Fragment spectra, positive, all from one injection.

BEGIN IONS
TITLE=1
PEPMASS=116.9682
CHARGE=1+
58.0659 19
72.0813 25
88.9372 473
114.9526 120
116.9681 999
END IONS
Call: Likely inorganic or metal-containing ion. (p = 0.80). It comes off at 4.7 min.

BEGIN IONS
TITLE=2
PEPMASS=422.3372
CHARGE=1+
71.0861 49 C5H11+
81.0703 40 C6H9+
92.0202 50
95.0608 52 C5H7N2+
95.0857 51 C7H11+
98.9845 55
109.1015 42 C8H13+
110.0715 999 C5H8N3+
155.0101 128
156.0766 603 C6H10N3O2+
159.0275 618
160.0305 44
422.3375 461 precursor
END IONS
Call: [M+H]+ of C24H43N3O3; a weak lead is 3-(1H-imidazol-5-yl)-2-(octadecanoylamino)propanoic acid, CCCCCCCCCCCCCCCCCC(=O)NC(Cc1cnc[nH]1)C(=O)O or something close to it. (p = 0.66). It comes off at 4.7 min.
Ranked candidates for C24H43N3O3 [M+H]+: His-C18:0, CCCCCCCCCCCCCCCCCC(=O)NC(Cc1ncc[nH]1)C(=O)O (0.21); 3-(1H-imidazol-5-yl)-2-(octadecanoylamino)propanoic acid, CCCCCCCCCCCCCCCCCC(=O)NC(Cc1cnc[nH]1)C(=O)O (0.12); something else (0.67)

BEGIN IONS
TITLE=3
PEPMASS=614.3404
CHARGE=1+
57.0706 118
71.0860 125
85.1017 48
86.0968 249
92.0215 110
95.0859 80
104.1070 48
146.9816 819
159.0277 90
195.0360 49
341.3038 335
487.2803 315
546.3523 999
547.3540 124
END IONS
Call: Small ions: 95.0859 C7H11+, 86.0968 C5H12N+, 71.0860 C5H11+. Often a marker: 86.0968 (leucine or isoleucine immonium); isomers are possible. No formula scored well. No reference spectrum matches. It comes off at 4.7 min.

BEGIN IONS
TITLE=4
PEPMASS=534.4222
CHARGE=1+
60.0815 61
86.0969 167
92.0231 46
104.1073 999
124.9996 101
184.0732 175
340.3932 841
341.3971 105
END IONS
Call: Small ions: 104.1073 C5H14NO+, 86.0969 C5H12N+, 60.0815 C3H10N+. Often a marker: 104.1073 (choline); isomers are possible. No formula scored well. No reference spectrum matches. It comes off at 4.7 min.

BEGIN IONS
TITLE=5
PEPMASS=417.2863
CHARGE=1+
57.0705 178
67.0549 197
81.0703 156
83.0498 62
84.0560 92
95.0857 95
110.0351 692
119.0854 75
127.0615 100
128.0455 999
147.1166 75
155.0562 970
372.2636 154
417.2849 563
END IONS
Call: Small ions: 119.0854 C9H11+, 110.0351 C4H4N3O+, 95.0857 C7H11+, 84.0560 C3H6N3+, 83.0498 C5H7O+, 81.0703 C6H9+, 67.0549 C5H7+, 57.0705 C4H9+. Ranked ion formulas (unconfirmed): C23H37N4O3+ (80% of fragment height). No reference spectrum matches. It comes off at 4.7 min.

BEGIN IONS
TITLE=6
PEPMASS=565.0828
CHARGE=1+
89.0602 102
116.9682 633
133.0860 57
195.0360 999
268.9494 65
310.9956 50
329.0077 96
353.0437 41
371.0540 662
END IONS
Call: Small ions: 133.0860 C6H13O3+, 89.0602 C4H9O2+. No formula scored well. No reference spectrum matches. It comes off at 4.8 min.

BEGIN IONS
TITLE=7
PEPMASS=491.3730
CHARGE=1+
67.0550 247 C5H7+
69.0706 255 C5H9+
81.0706 292 C6H9+
83.0861 337 C6H11+
93.0702 288 C7H9+
95.0858 319 C7H11+
100.1125 999
105.0703 200 C8H9+
107.0860 183 C8H11+
119.0857 197 C9H11+
341.2470 213
377.2693 323 C23H37O4+ loss of C7H14O
473.3619 499
491.3719 490 precursor
END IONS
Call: Best ion formula, uncertain: C30H51O5+. This ion alone may not settle the call. (p = 0.83). It comes off at 4.8 min.

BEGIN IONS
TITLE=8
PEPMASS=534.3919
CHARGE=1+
60.0815 55 C3H10N+
81.0703 44 C6H9+
86.0969 183 C5H12N+
95.0859 53 C7H11+
104.1073 999 C5H14NO+
119.0857 75 C9H11+
125.0000 132 C2H6O4P+
184.0732 179 C5H15NO4P+
340.3934 837
341.3967 56
534.3910 428 precursor
END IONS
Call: Probably LPC O-20:2, C28H56NO6P, as [M+H]+. (p = 0.87). It comes off at 4.8 min.

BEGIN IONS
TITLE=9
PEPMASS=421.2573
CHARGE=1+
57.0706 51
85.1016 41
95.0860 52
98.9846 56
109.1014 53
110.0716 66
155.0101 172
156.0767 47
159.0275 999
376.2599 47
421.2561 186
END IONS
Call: Small ions: 110.0716 C5H8N3+, 109.1014 C8H13+, 95.0860 C7H11+. No formula scored well. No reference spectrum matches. It comes off at 4.8 min.

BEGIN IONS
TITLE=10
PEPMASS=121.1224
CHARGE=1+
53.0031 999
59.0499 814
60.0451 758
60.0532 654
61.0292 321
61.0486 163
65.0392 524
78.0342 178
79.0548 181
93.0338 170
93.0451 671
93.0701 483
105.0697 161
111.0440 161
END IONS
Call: No formula scored well. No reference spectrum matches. It comes off at 4.8 min.

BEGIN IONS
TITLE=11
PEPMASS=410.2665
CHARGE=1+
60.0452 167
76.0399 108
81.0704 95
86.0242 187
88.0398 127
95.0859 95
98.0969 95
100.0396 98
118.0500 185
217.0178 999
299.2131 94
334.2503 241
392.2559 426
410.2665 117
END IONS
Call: Small ions: 118.0500 C4H8NO3+, 100.0396 C4H6NO2+, 98.0969 C6H12N+, 95.0859 C7H11+, 88.0398 C3H6NO2+, 86.0242 C3H4NO2+, 81.0704 C6H9+, 76.0399 C2H6NO2+. No formula scored well. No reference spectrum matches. It comes off at 4.8 min.

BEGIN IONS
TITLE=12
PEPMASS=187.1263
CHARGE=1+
83.0861 249 C6H11+ loss of C3H8N2S
84.9602 103
88.0221 999 C3H6NS+ loss of C6H13N
92.0206 66
93.0577 215 C6H7N+•
106.0654 625
107.0690 139
130.1588 118
168.0472 123
187.1262 471 precursor
END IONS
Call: [M+H]+ of C9H18N2S; a weak lead is 3-cyclohexyl-1,1-dimethylthiourea, CN(C)C(=S)NC1CCCCC1 or something close to it. (p = 0.52). It comes off at 4.8 min.
Ranked candidates for C9H18N2S [M+H]+: 3-cyclohexyl-1,1-dimethylthiourea, CN(C)C(=S)NC1CCCCC1 (0.36); something else (0.64)

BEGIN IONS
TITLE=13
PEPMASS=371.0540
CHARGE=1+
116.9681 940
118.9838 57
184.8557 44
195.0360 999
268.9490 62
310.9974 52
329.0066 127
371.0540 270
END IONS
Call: Likely metal adduct ion. (p = 0.78). It comes off at 4.8 min.

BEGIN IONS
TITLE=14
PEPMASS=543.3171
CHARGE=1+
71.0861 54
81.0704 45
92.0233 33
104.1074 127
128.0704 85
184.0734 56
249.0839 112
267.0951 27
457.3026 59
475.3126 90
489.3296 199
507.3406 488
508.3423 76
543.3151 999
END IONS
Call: Small ions: 104.1074 C5H14NO+, 81.0704 C6H9+, 71.0861 C5H11+. Often a marker: 104.1074 (choline); isomers are possible. No formula scored well. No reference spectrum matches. It comes off at 4.8 min.

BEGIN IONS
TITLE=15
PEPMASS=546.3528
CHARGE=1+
57.0707 116 C4H9+
69.0705 45 C5H9+
71.0862 130 C5H11+
81.0705 52 C6H9+
83.0861 46 C6H11+
85.1018 84 C6H13+
86.0969 408 C5H12N+
95.0860 82 C7H11+
104.1073 269 C5H14NO+
146.9816 999 C2H5NaO4P+
341.3047 409
487.2792 450 C23H45NaO7P+ loss of C3H9N
488.2838 44
546.3529 975 precursor
END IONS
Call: Ion C26H54NNaO7P+, likely [M+Na]+ of C26H54NO7P; structure open. (p = 1.00). It comes off at 4.8 min.

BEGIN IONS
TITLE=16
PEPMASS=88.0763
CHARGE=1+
70.0658 319 C4H8N+ loss of H2O
72.0450 115 C3H6NO+ loss of CH4
72.0813 20
72.9986 20
88.0761 999 precursor
END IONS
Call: Ion C4H10NO+, likely [M+H]+ of C4H9NO; structure open. (p = 0.83). It comes off at 4.8 min.

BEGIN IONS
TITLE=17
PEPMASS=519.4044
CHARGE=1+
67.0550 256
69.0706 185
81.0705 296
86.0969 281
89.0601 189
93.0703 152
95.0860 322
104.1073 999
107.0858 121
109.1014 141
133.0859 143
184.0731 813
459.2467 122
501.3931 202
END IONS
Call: Small ions: 133.0859 C6H13O3+, 109.1014 C8H13+, 107.0858 C8H11+, 104.1073 C5H14NO+, 95.0860 C7H11+, 93.0703 C7H9+, 89.0601 C4H9O2+, 86.0969 C5H12N+, 81.0705 C6H9+, 69.0706 C5H9+, 67.0550 C5H7+. Often a marker: 104.1073 (choline), 89.0601 (polyethylene glycol unit); isomers are possible. No formula scored well. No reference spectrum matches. It comes off at 4.8 min.

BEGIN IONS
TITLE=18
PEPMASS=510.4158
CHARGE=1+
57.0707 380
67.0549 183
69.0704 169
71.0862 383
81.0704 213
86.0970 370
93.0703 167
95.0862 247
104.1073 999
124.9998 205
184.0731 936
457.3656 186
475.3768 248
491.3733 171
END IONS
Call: Small ions: 104.1073 C5H14NO+, 95.0862 C7H11+, 93.0703 C7H9+, 86.0970 C5H12N+, 81.0704 C6H9+, 71.0862 C5H11+, 69.0704 C5H9+, 67.0549 C5H7+. Often a marker: 104.1073 (choline); isomers are possible. No formula scored well. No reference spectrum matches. It comes off at 4.8 min.

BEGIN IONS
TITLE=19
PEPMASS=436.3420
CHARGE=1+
57.0707 112 C4H9+
58.0659 127
71.0862 171 C5H11+
81.0703 56 C6H9+
95.0861 44 C7H11+
98.0967 50
99.0921 139
149.0232 999 C8H5O3+
167.0336 187 C8H7O4+
391.3412 42
397.2741 108
398.2769 59
END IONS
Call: [M+NH4]+ of C26H42O4; a weak lead is Diisononyl phthalate, CC(C)CCCCCCOC(=O)c1ccccc1C(=O)OCCCCCCC(C)C or something close to it. (p = 0.51). It comes off at 4.8 min.
Ranked candidates for C26H42O4 [M+NH4]+: Diisononyl phthalate, CC(C)CCCCCCOC(=O)c1ccccc1C(=O)OCCCCCCC(C)C (0.36); Dinonyl phthalate, CCCCCCCCCOC(=O)c1ccccc1C(=O)OCCCCCCCCC (0.09); Octyl decyl phthalate, CCCCCCCCCCOC(=O)c1ccccc1C(=O)OCCCCCCCC (0.06); 2-(16-methylheptadecoxycarbonyl)benzoic acid, CC(C)CCCCCCCCCCCCCCCOC(=O)c1ccccc1C(=O)O (0.04); 2-octadecoxycarbonylbenzoic acid, CCCCCCCCCCCCCCCCCCOC(=O)c1ccccc1C(=O)O (0.03); something else (0.42)

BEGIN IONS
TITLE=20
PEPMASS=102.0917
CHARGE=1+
53.0030 267
58.0659 220 C3H8N+ loss of C2H4O
59.0499 999 C3H7O+ loss of C2H5N
60.0452 211 C2H6NO+ loss of C3H6
60.0533 97
60.0815 46 C3H10N+ loss of C2H2O
61.0292 473
72.0814 120 C4H10N+ loss of CH2O
74.0971 618 C4H12N+ loss of CO
84.0894 72
102.0917 154 precursor
END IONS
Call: Best ion formula, uncertain: C5H12NO+. (p = 0.90). It comes off at 4.8 min.

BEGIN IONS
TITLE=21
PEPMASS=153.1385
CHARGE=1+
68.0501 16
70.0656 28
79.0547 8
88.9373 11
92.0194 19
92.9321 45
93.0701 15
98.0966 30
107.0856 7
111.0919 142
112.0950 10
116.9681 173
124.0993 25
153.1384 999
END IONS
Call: Ion formula C9H17N2+; adduct and structure open. It comes off at 4.8 min.

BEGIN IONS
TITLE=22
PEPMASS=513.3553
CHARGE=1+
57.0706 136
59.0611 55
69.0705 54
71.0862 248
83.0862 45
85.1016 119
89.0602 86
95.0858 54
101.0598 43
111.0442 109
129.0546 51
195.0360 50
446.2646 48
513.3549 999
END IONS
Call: Small ions: 129.0546 C6H9O3+, 111.0442 C6H7O2+, 101.0598 C5H9O2+, 95.0858 C7H11+, 89.0602 C4H9O2+, 85.1016 C6H13+, 83.0862 C6H11+, 71.0862 C5H11+, 69.0705 C5H9+, 57.0706 C4H9+. Often a marker: 89.0602 (polyethylene glycol unit); isomers are possible. No formula scored well. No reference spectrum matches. It comes off at 4.8 min.

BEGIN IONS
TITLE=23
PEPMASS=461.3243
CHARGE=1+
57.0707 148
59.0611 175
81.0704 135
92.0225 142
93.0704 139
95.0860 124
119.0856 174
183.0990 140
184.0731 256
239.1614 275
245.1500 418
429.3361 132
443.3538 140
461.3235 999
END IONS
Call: Small ions: 119.0856 C9H11+, 95.0860 C7H11+, 93.0704 C7H9+, 81.0704 C6H9+, 59.0611 C2H7N2+. No formula scored well. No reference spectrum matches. It comes off at 4.9 min.

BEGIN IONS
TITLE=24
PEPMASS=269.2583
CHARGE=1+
55.0550 46 C4H7+
57.0707 47 C4H9+
69.0705 205 C5H9+
71.0861 43 C5H11+ loss of C11H22N2O
76.0763 311 C3H10NO+ loss of C13H23N
81.0703 48 C6H9+ loss of C10H24N2O
83.0860 158 C6H11+ loss of C10H22N2O
95.0860 48 C7H11+ loss of C9H22N2O
97.1015 98 C7H13+ loss of C9H20N2O
226.2526 999 C15H32N+ loss of HNCO
227.2565 79
END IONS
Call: Best ion formula, uncertain: C16H33N2O+. (p = 0.66). It comes off at 4.9 min.

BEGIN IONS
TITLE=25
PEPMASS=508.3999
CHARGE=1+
57.0707 48 C4H9+
67.0548 82 C5H7+
69.0705 115 C5H9+
81.0703 113 C6H9+
86.0970 165 C5H12N+
104.1073 999 C5H14NO+
107.0860 90 C8H11+
116.9683 86
124.9999 139
143.0704 82 C7H11O3+
184.0730 180 C9H12O4+•
195.0361 132
313.2886 47
473.3625 104 C30H49O4+ loss of H2O + NH3
END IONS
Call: Best ion formula, uncertain: C30H54NO5+. This ion alone may not settle the call. (p = 0.74). It comes off at 4.9 min.

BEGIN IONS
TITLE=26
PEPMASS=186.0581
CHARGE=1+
83.0859 8 C6H11+ loss of C2HNO2S
84.9602 48
88.0221 27 C3H6NS+ loss of C5H6O2
93.0577 39 C6H7N+•
106.0654 159 C7H8N+ loss of CH4O2S
124.9999 9
130.1593 25
168.0474 46 C8H10NOS+ loss of H2O
186.0580 999 precursor
END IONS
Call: Best ion formula, uncertain: C8H12NO2S+. (p = 0.62). It comes off at 4.9 min.

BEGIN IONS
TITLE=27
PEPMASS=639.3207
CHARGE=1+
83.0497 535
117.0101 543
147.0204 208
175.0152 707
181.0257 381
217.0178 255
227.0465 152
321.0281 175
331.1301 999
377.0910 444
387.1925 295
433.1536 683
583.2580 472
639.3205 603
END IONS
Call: Small ions: 83.0497 C5H7O+. No formula scored well. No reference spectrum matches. It comes off at 4.9 min.

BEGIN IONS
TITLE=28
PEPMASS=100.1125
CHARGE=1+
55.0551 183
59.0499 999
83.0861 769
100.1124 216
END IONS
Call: Ion formula C6H14N+; adduct and structure open. It comes off at 4.9 min.

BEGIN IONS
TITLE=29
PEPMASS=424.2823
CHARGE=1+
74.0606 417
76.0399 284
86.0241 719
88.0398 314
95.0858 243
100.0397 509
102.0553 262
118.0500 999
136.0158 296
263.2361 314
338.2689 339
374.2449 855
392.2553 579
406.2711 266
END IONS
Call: Small ions: 118.0500 C4H8NO3+, 102.0553 C4H8NO2+, 100.0397 C4H6NO2+, 95.0858 C7H11+, 88.0398 C3H6NO2+, 86.0241 C3H4NO2+, 76.0399 C2H6NO2+, 74.0606 C3H8NO+. No formula scored well. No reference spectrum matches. It comes off at 4.9 min.

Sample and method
Species: Homo sapiens
Mass spectrometer: Q-Exactive MS
Study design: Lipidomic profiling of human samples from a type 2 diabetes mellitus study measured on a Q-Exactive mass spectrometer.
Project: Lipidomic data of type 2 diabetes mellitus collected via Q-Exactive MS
